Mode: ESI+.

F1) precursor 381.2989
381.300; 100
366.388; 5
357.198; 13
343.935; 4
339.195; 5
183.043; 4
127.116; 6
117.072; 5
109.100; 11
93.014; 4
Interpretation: Best ion formula, uncertain: C23H41O4+. A better scan would help confirm this. It comes off at 7.7 min.

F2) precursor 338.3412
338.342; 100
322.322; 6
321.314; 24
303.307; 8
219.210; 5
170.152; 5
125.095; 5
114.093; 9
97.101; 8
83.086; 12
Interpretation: Tentatively the lipid FA 22:1 amide (C22H43NO, [M+H]+). (p = 0.61). It comes off at 8.3 min.
Peaks:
  m/z 338.342 C22H44NO+ precursor
  m/z 321.314 C22H41O+ (NH3 lost)
  m/z 125.095 C8H13O+
  m/z 97.101 C7H13+
  m/z 83.086 C6H11+

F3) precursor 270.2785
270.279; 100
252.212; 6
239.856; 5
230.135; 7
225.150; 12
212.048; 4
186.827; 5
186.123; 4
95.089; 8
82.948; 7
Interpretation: Best ion formula, uncertain: C17H36NO+. A better scan would help confirm this. It comes off at 7.9 min.

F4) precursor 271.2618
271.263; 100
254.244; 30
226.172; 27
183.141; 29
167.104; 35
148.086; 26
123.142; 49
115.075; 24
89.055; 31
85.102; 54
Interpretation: Composition C17H35O2+; not identified further. A better scan would help confirm this. It comes off at 7.8 min.

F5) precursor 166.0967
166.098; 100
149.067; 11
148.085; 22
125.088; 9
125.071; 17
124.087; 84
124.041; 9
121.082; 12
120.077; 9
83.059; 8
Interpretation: Best ion formula, uncertain: C8H12N3O+. A better scan would help confirm this. (p = 0.66). It comes off at 8.4 min.
Peaks:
  m/z 166.098 C8H12N3O+ precursor
  m/z 125.071 C6H9N2O+ (C2H3N lost)
  m/z 124.087 C6H10N3+ (C2H2O lost)
  m/z 83.059 C4H7N2+ (C4H5NO lost)

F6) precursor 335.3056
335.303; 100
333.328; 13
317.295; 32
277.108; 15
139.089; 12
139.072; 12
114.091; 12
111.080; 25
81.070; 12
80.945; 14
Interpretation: Best ion formula, uncertain: C21H39N2O+. A better scan would help confirm this. It comes off at 7.8 min.

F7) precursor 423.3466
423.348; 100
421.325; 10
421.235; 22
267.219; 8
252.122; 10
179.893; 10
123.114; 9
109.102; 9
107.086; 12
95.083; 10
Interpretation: Best ion formula, uncertain: C24H48NaO4+. This ion alone may not settle the call. It comes off at 7.7 min.

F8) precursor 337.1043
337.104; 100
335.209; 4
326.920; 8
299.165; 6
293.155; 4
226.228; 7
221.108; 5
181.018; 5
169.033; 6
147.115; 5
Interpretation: Best ion formula, uncertain: C18H18NaO5+. A better scan would help confirm this. It comes off at 8.5 min.

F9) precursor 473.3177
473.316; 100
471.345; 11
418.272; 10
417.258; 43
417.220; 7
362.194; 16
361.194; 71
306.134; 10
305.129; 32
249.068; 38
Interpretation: C29H46O3P+; most likely C29H45O3P as [M+H]+. No structure assigned. Likely class: Benzene and substituted derivatives. (p = 0.90). It comes off at 8.2 min.
Possible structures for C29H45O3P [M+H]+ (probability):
  CC(C)(C)c1ccc(OP(C)(=O)Oc2ccc(C(C)(C)C)cc2C(C)(C)C)c(C(C)(C)C)c1, p=25%
  bis(2,4-ditert-butylphenyl) methyl phosphite, COP(Oc1ccc(C(C)(C)C)cc1C(C)(C)C)Oc1ccc(C(C)(C)C)cc1C(C)(C)C, p=14%
  Cc1cc(C(C)(C)C)c(OP(O)Oc2ccc(C(C)(C)C)cc2C(C)(C)C)c(C(C)(C)C)c1, p=11%
  not listed, p=50%
Peaks:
  m/z 473.316 C29H46O3P+ precursor
  m/z 417.258 C25H38O3P+ (C4H8 lost)
  m/z 361.194 C21H30O3P+
  m/z 305.129 C17H22O3P+

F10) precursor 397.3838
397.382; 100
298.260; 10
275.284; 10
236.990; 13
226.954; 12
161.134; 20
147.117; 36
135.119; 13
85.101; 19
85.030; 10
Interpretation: Best ion formula, uncertain: C29H49+. It comes off at 8.2 min.

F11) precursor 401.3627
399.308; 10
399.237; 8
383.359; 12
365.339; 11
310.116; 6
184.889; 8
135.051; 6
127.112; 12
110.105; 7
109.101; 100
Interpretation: Best ion formula, uncertain: C24H49O4+. A better scan would help confirm this. (p = 0.81). It comes off at 7.7 min.
Peaks:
  m/z 365.339 C24H45O2+ (2 H2O lost)
  m/z 127.112 C8H15O+
  m/z 109.101 C8H13+

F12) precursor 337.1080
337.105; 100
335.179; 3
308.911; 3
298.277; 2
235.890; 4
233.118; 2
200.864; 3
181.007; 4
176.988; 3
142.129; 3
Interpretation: Best ion formula, uncertain: C18H18NaO5+. A better scan would help confirm this. It comes off at 8.6 min.

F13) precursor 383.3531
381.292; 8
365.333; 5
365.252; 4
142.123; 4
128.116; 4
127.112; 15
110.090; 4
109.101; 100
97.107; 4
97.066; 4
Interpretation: Composition C24H47O3+; not identified further. A better scan would help confirm this. (p = 0.94). It comes off at 7.7 min.
Peaks:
  m/z 127.112 C8H15O+
  m/z 109.101 C8H13+

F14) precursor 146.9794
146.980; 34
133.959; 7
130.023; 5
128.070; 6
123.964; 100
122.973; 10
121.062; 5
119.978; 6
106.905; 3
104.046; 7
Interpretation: Reads as inorganic or metal-containing ion. (p = 0.80). It comes off at 8.7 min.

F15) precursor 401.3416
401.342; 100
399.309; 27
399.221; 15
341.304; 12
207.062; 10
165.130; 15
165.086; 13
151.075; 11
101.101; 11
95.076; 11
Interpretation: Best ion formula, uncertain: C27H45O2+. It comes off at 8.0 min.

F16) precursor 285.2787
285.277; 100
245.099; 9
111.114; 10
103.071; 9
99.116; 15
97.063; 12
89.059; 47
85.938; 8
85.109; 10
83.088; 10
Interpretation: Tentatively ethyl hexadecanoate, CCCCCCCCCCCCCCCC(=O)OCC or a related isomer (C18H36O2, [M+H]+). It comes off at 8.0 min.

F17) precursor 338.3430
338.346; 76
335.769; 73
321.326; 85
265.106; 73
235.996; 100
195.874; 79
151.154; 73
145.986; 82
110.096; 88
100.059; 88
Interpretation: Best ion formula, uncertain: C22H44NO+. A better scan would help confirm this. It comes off at 7.6 min.

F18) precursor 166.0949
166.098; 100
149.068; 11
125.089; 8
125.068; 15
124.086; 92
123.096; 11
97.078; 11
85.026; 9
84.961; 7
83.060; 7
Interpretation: Losses from the precursor: NH3 to 149.068. By mass alone: 83.060 C4H7N2+. Ranked ion formulas (unconfirmed): C6H13N3NaO+, score 0.25. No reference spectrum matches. It comes off at 7.9 min.

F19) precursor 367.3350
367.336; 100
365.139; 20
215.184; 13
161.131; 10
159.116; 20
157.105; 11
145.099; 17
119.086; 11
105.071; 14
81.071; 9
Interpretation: Best ion formula, uncertain: C27H43+. It comes off at 7.8 min.

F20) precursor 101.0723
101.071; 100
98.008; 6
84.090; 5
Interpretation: Best ion formula, uncertain: C4H9N2O+. It comes off at 8.1 min.

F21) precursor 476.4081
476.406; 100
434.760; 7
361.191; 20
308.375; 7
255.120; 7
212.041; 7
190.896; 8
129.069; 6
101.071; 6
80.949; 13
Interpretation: Best ion formula, uncertain: C28H55NNaO3+. This ion alone may not settle the call. It comes off at 8.3 min.

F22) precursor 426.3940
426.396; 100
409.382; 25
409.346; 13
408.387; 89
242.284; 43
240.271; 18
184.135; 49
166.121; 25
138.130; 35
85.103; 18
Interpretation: Composition C26H52NO3+; not identified further. A better scan would help confirm this. It comes off at 7.7 min.

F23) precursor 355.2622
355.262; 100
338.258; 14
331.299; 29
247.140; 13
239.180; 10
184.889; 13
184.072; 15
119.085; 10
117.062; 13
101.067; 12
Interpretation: No formula scored well. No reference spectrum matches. It comes off at 7.9 min.

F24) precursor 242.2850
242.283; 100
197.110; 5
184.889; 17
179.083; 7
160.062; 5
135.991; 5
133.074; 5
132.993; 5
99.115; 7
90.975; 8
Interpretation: Best ion formula, uncertain: C16H36N+. It comes off at 8.2 min.

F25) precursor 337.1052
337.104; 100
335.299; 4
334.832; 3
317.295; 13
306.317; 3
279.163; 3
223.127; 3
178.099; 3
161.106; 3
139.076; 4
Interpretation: Best ion formula, uncertain: C18H18NaO5+. A better scan would help confirm this. It comes off at 8.0 min.

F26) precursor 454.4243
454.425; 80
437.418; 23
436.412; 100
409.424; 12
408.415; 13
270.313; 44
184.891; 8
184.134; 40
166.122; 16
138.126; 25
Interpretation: Composition C28H56NO3+; not identified further. A better scan would help confirm this. (p = 0.93). It comes off at 8.3 min.
Possible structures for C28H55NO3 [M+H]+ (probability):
  10-(octadecylamino)-10-oxodecanoic acid, CCCCCCCCCCCCCCCCCCNC(=O)CCCCCCCCC(=O)O, p=12%
  not listed, p=88%
Peaks:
  m/z 454.425 C28H56NO3+ precursor
  m/z 436.412 C28H54NO2+ (H2O lost)
  m/z 184.134 C10H18NO2+
  m/z 166.122 C10H16NO+

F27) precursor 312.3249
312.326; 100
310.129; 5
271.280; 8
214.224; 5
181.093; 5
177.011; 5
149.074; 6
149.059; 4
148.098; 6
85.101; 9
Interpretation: Best ion formula, uncertain: C20H42NO+. A better scan would help confirm this. It comes off at 8.2 min.

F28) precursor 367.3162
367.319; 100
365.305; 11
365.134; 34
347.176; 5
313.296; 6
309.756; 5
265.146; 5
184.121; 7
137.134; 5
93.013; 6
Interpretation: Best ion formula, uncertain: C21H44NaO3+. A better scan would help confirm this. It comes off at 8.0 min.

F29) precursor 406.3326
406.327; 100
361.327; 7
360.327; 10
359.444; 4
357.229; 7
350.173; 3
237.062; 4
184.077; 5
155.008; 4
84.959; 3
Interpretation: Losses from the precursor: CH2O2 to 360.327. No formula scored well. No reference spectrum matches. It comes off at 7.6 min.

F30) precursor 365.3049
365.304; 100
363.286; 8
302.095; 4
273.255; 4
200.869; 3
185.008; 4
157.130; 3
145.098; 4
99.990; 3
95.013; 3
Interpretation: Best ion formula, uncertain: C23H41O3+. A better scan would help confirm this. It comes off at 7.5 min.

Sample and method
Species: Homo sapiens
Instrument: impact
Extract: ethanol-water (9:1)
Material: feces
Time: day 2
Method: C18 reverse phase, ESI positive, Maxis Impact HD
Clinical group: healthy
Title: Malawi Legume Study
Tags: Stool, metabolomics
